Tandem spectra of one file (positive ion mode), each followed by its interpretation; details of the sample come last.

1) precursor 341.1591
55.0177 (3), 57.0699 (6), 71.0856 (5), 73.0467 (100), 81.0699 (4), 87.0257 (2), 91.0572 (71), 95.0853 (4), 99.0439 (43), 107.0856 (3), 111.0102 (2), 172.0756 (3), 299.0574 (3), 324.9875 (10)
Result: Small ions: 99.0439 C5H7O2+, 57.0699 C4H9+. Retention 27.0 min.

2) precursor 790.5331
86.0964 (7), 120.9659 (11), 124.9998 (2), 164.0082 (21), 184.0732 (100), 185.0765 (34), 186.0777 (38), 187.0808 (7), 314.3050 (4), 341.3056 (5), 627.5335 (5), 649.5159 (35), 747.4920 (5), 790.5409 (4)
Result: Ion formula probably C43H78NNaO8P+. Retention 27.0 min.
Peak formulas, by exact mass: 86.0964 C5H12N+; 164.0082 C2H8NNaO4P+; 627.5335 C41H71O4+; 747.4920 C41H73NaO8P+ loss of C2H5N; 790.5409 C43H78NNaO8P+ precursor

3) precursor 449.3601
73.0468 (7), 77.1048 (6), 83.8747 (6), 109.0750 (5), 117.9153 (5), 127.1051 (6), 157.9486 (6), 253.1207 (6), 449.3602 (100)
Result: Ion formula C26H50NaO4+; adduct and structure open. This ion alone may not settle the call. Retention 27.6 min.

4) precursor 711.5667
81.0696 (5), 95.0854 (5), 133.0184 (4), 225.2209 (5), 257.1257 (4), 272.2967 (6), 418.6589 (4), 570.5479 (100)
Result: Small ions: 95.0854 C7H11+, 81.0696 C6H9+. Tentative formulas, best first: C44H75N2O5+, score 0.15. Retention 27.9 min.

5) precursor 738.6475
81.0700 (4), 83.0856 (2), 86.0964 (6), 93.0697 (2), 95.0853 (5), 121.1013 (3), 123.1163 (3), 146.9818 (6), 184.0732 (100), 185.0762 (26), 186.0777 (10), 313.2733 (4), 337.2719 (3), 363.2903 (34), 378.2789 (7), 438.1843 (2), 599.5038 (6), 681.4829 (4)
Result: Small ions: 95.0853 C7H11+, 86.0964 C5H12N+. Retention 28.0 min.

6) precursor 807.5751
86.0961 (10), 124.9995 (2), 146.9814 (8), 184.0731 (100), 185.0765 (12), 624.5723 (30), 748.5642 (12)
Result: Tentatively the lipid PC 38:6 (C46H80NO8P, [M+H]+). What was isolated is the M+1 isotope of that ion. Retention 29.0 min.

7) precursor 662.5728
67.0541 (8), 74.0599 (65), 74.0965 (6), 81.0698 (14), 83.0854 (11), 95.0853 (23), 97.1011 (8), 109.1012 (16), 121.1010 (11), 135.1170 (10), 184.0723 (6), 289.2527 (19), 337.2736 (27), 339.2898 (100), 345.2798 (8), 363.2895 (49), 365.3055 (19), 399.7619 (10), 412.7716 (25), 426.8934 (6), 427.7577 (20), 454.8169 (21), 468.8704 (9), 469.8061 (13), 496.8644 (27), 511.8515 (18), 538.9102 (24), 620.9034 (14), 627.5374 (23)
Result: Ion formula C41H76NO5+; adduct and structure open. Retention 29.2 min.

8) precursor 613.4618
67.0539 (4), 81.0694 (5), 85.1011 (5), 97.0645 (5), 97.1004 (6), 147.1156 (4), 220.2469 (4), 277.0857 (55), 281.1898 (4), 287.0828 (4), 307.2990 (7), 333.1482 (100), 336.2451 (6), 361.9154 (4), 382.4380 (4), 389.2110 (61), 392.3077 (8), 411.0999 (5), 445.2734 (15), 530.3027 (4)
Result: Tentative formulas, best first: C42H61O3+, score 0.71. The first would be C42H60O3 as [M+H]+. Under C42H61O3+: fragments: 445.2734 C30H37O3+, 389.2110 C26H29O3+, 333.1482 C22H21O3+, 307.2990 C21H39O+, 281.1898 C20H25O+, 277.0857 C18H13O3+, 147.1156 C11H15+, 97.1004 C7H13+, 97.0645 C6H9O+, 85.1011 C6H13+, 81.0694 C6H9+, 67.0539 C5H7+. Retention 29.2 min.

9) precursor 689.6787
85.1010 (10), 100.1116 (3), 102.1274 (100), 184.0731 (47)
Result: Small ions: 102.1274 C6H16N+, 85.1010 C6H13+. Retention 29.2 min.

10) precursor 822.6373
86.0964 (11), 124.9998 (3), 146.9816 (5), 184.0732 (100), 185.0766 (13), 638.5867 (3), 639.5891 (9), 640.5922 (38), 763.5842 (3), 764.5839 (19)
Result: Probably PC O-40:5, C48H88NO7P, as [M+H]+. Retention 29.5 min.
Peak formulas, by exact mass: 86.0964 C5H12N+; 184.0732 C5H15NO4P+

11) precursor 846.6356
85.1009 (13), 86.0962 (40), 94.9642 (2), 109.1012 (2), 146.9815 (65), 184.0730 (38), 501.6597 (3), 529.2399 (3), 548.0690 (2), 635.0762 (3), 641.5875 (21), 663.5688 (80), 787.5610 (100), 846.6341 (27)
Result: Losses from the precursor: C3H9N to 787.5610. Small ions: 86.0962 C5H12N+, 85.1009 C6H13+. Retention 29.8 min.

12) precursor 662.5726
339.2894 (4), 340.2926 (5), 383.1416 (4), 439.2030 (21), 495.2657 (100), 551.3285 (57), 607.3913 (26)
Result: Ion formula C41H76NO5+; adduct and structure open. Some main peaks are unassigned, so the spectrum may be mixed. Retention 29.9 min.

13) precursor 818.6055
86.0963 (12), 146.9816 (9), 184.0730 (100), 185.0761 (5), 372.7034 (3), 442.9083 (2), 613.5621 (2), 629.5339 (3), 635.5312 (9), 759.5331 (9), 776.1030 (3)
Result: C48H85NO7P+; most likely C48H84NO7P as [M+H]+. No structure assigned. Likely class: Glycerophospholipids. Retention 30.2 min.
Peak formulas, by exact mass: 86.0963 C5H12N+; 184.0730 C5H15NO4P+

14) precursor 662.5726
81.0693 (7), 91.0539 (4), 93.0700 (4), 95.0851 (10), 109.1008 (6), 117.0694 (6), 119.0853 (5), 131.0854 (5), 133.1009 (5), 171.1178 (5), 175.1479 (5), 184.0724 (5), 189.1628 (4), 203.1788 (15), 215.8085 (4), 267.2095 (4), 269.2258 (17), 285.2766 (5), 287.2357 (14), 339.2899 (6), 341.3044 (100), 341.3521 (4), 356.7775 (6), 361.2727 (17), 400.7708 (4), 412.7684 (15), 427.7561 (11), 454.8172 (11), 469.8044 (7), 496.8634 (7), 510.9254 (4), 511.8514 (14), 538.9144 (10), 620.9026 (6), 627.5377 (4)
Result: Ion formula probably C41H76NO5+. Retention 30.4 min.
Peak formulas, by exact mass: 81.0693 C6H9+; 91.0539 C7H7+; 95.0851 C7H11+; 109.1008 C8H13+; 117.0694 C9H9+; 119.0853 C9H11+; 131.0854 C10H11+; 133.1009 C10H13+; 175.1479 C13H19+; 189.1628 C14H21+; 203.1788 C15H23+; 269.2258 C20H29+; 287.2357 C20H31O+; 341.3044 C21H41O3+; 361.2727 C23H37O3+

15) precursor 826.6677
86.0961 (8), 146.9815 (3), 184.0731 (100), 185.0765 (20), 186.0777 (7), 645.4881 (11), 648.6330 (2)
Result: C48H93NO7P+; most likely C48H92NO7P as [M+H]+. No structure assigned. Likely class: Glycerophospholipids. Retention 30.4 min.
Peak formulas, by exact mass: 86.0961 C5H12N+; 184.0731 C5H15NO4P+

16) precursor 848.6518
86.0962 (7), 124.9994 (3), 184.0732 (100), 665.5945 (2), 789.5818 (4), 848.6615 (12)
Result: C50H91NO7P+; most likely C50H90NO7P as [M+H]+. No structure assigned. Retention 30.9 min.
Peak formulas, by exact mass: 86.0962 C5H12N+; 184.0732 C5H15NO4P+

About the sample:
Organism or sample type: Homo sapiens
Mass spectrometer: Orbitrap Eclipse
Material: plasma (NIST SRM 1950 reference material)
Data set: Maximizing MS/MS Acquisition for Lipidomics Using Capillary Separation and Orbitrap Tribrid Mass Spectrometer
